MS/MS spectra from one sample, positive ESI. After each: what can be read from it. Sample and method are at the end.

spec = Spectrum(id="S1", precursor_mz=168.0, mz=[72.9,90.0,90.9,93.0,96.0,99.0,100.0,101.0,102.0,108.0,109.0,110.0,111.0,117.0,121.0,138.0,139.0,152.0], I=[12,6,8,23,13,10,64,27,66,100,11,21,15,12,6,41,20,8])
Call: Reads as magnesium adduct ion (MgC5H8N2OS+). (p = 0.67). RT 1.7 min.

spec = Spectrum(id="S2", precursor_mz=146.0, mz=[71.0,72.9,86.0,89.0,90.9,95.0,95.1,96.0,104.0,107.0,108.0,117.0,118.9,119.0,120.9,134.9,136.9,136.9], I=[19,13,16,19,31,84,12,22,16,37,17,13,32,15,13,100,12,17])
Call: Likely inorganic or metal-containing ion. A better scan would help confirm this. (p = 0.74). RT 2.3 min.

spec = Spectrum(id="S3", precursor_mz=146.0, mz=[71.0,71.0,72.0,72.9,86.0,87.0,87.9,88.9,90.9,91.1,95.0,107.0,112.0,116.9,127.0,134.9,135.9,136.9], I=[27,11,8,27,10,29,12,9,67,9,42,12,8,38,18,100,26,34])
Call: Likely inorganic or metal-containing ion. A better scan would help confirm this. (p = 0.58). RT 2.1 min.

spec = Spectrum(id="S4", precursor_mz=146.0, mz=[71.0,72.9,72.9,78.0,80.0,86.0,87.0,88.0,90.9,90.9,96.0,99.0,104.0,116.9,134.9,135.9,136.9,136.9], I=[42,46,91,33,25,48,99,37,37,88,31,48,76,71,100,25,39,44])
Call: Likely inorganic or metal-containing ion. A better scan would help confirm this. (p = 0.70). RT 2.6 min.

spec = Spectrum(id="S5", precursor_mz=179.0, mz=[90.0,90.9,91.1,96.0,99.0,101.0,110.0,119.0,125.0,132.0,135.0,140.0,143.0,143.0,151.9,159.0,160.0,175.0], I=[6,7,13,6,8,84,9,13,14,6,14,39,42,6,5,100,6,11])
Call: Best ion formula, uncertain: C4H12NaO2S2+. A better scan would help confirm this. RT 1.6 min.

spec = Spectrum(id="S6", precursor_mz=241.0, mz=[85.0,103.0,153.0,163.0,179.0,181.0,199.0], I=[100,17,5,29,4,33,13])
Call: Likely inorganic or metal-containing ion. (p = 0.80). RT 1.9 min.

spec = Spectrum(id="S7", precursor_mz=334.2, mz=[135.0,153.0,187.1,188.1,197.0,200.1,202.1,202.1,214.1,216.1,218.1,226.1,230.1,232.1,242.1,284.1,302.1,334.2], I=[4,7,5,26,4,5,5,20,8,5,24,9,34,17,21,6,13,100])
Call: Ion C18H24NO5+, likely [M+H]+ of C18H23NO5; structure open. (p = 0.88). RT 2.0 min.

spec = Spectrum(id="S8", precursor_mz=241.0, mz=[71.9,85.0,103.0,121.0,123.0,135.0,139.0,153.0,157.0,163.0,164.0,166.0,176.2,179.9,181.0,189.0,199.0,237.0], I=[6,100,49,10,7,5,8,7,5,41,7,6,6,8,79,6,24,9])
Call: Likely inorganic or metal-containing ion. (p = 0.80). RT 2.4 min.

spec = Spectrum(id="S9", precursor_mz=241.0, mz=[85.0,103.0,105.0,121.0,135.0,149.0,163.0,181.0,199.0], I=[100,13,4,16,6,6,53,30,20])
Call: Likely inorganic or metal-containing ion. (p = 0.80). RT 1.6 min.

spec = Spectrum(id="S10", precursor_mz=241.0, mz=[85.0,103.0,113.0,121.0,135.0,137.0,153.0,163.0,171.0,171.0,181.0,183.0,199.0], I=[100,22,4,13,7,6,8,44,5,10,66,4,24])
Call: Likely inorganic or metal-containing ion. (p = 0.80). RT 1.6 min.

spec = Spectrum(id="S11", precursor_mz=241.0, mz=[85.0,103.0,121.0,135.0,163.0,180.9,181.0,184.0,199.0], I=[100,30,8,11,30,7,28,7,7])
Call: Likely inorganic or metal-containing ion. (p = 0.80). RT 2.6 min.

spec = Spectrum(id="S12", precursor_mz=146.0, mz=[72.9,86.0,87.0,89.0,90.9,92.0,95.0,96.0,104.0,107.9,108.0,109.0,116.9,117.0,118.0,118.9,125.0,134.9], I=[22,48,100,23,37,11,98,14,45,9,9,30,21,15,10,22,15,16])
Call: Likely inorganic or metal-containing ion. A better scan would help confirm this. (p = 0.72). RT 2.3 min.

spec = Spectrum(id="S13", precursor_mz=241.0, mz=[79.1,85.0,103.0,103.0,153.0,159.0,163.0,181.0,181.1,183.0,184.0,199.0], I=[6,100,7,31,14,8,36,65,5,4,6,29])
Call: Likely inorganic or metal-containing ion. (p = 0.80). RT 2.1 min.

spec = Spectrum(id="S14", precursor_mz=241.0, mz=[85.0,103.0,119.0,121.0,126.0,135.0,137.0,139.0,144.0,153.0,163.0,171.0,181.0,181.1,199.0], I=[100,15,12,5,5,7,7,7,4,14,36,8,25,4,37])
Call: Likely inorganic or metal-containing ion. (p = 0.80). RT 2.1 min.

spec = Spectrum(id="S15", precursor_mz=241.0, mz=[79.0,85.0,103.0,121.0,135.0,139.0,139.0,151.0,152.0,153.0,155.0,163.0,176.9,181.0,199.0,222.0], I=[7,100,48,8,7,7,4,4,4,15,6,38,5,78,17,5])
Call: Likely inorganic or metal-containing ion. (p = 0.80). RT 1.7 min.

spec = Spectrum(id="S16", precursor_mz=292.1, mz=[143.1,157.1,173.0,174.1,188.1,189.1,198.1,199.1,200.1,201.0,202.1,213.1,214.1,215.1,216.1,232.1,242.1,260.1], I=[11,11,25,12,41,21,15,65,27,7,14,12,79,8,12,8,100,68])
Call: Ion C15H18NO5+, likely [M+H]+ of C15H17NO5; structure open. (p = 0.79). RT 2.4 min.

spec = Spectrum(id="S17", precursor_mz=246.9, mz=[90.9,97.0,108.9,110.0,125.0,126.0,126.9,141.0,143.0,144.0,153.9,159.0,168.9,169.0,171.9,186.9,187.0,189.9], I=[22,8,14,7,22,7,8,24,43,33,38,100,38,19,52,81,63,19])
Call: Likely inorganic or metal-containing ion. A better scan would help confirm this. (p = 0.78). RT 2.4 min.

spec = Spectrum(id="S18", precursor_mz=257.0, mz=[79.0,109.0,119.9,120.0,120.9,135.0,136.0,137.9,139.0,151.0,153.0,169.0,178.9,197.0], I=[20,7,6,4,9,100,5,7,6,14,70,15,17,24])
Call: Likely inorganic or metal-containing ion. (p = 0.80). RT 1.9 min.

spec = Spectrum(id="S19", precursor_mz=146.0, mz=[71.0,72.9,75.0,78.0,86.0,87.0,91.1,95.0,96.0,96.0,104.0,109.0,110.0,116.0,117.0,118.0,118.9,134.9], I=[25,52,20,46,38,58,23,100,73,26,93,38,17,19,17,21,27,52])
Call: Likely inorganic or metal-containing ion. A better scan would help confirm this. (p = 0.62). RT 2.6 min.

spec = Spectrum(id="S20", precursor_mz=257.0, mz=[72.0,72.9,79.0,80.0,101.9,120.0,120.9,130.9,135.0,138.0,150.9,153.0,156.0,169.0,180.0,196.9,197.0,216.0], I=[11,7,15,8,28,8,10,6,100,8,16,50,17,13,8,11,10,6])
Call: Likely inorganic or metal-containing ion. A better scan would help confirm this. (p = 0.69). RT 2.4 min.

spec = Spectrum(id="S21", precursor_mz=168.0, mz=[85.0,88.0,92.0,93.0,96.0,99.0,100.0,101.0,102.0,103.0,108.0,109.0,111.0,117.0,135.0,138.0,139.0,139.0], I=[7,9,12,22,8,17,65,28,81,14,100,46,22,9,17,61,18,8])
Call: Reads as magnesium adduct ion (MgC5H8N2OS+). (p = 0.67). RT 2.2 min.

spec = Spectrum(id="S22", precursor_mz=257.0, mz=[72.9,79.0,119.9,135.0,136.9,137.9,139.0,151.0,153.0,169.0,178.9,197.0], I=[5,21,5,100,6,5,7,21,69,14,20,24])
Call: Likely inorganic or metal-containing ion. (p = 0.80). RT 1.7 min.

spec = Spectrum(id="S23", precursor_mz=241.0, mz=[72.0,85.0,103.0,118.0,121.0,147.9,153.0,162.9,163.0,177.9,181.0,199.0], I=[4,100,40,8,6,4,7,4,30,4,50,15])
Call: Likely inorganic or metal-containing ion. (p = 0.80). RT 1.9 min.

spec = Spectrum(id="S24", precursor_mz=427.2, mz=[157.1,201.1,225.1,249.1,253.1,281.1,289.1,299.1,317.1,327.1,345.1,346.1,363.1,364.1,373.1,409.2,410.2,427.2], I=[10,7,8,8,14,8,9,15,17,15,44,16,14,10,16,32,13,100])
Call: Ion C20H27O10+, likely [M+H]+ of C20H26O10; structure open. (p = 0.75). RT 2.7 min.

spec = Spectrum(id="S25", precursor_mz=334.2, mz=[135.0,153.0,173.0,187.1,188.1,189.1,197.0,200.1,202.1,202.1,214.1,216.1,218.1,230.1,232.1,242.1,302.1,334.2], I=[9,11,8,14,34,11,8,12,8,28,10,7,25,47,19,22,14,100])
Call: Ion C18H24NO5+, likely [M+H]+ of C18H23NO5; structure open. (p = 0.88). RT 2.1 min.

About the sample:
Mass spectrometer: Maxis II HD Bruker q-TOF
Run type: standard
Study: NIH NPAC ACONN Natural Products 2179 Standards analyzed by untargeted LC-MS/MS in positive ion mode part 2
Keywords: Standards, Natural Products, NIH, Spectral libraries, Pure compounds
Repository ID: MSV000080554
